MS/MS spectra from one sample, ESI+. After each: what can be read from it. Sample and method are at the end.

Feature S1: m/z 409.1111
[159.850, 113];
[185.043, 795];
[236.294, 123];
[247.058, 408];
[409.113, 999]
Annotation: Ion C17H22NaO10+, likely [M+Na]+ of C17H22O10; structure open. Estimated probability 0.76. RT 143 s.
Peak formulas, by exact mass: 185.043 = C6H10NaO5+; 247.058 = C11H12NaO5+ loss of C6H10O5; 409.113 = C17H22NaO10+ (precursor)

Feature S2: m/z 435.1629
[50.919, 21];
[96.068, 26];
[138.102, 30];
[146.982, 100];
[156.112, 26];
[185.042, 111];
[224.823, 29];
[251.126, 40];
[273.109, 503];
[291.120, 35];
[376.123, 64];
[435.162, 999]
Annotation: Best ion formula, uncertain: C20H28NaO9+. Estimated probability 0.86. RT 156 s.
Peak formulas, by exact mass: 185.042 = C6H10NaO5+; 251.126 = C12H20NaO4+ loss of C8H8O5; 273.109 = C14H18NaO4+ loss of C6H10O5; 291.120 = C14H20NaO5+ loss of C6H8O4; 435.162 = C20H28NaO9+ (precursor)

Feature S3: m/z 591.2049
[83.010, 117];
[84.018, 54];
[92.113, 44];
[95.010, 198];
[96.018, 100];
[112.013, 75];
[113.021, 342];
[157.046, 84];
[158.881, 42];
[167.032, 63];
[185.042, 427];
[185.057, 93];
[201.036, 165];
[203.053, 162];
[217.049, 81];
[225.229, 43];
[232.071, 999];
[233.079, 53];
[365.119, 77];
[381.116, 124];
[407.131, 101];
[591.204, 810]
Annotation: Ion C27H36NaO13+, likely [M+Na]+ of C27H36O13; structure open. Estimated probability 0.95. RT 177 s.
Structure candidates for C27H36O13 [M+Na]+, most likely first: Citrusin B, COc1cc(C(O)C(CO)Oc2c(OC)cc(C=CCO)cc2OC)ccc1OC1OC(CO)C(O)C(O)C1O (6%); COc1cc(C(O)C(COC2OC(CO)C(O)C(O)C2O)Oc2c(OC)cc(C=CCO)cc2OC)ccc1O (5%); Guaiacylglycerol beta-sinapyl ether 7-O-glucoside, COc1cc(C(OC2OC(CO)C(O)C(O)C2O)C(CO)Oc2c(OC)cc(C=CCO)cc2OC)ccc1O (5%); other (84%)
Peak formulas, by exact mass: 83.010 = C2H4NaO2+; 95.010 = C3H4NaO2+; 113.021 = C3H6NaO3+; 157.046 = C5H10NaO4+; 167.032 = C6H8NaO4+; 185.042 = C6H10NaO5+; 185.057 = C10H10NaO2+; 201.036 = C6H10NaO6+; 203.053 = C6H12NaO6+; 232.071 = C11H13NaO4+•; 233.079 = C11H14NaO4+; 381.116 = C16H22NaO9+; 407.131 = C18H24NaO9+ loss of C9H12O4; 591.204 = C27H36NaO13+ (precursor)

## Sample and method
Source given for the study: environmental samples
Instrument: Q Exactive
This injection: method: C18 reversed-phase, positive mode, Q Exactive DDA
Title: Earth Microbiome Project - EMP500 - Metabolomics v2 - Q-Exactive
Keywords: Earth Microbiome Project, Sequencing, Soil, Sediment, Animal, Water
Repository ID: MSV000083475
